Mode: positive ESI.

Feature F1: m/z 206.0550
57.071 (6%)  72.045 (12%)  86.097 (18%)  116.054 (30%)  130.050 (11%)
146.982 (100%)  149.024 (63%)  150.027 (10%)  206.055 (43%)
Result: By mass alone: 130.050 C5H8NO3+, 72.045 C3H6NO+. Formula: undetermined. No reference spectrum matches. It comes off at 904 s.

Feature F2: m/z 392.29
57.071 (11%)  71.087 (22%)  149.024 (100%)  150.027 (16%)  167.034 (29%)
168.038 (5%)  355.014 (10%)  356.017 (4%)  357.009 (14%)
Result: By mass alone: 71.087 C5H11+, 57.071 C4H9+. Formula: undetermined. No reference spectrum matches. It comes off at 904 s.

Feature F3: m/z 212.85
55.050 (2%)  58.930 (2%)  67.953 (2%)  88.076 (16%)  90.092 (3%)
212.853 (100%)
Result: Formula: undetermined. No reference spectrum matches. It comes off at 976 s.

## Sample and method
Sample origin: Caulobacter_sp
Acquired on: Q Exactive
Study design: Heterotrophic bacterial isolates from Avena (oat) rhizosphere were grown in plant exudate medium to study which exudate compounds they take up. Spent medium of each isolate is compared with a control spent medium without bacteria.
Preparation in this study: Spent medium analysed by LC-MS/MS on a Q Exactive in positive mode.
Strain: URHA0033
Treatment: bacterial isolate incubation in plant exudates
Method: Q Exactive, positive mode, LC-MS/MS
Material: spent medium
Study: Avena isolates exudates uptake
Accession: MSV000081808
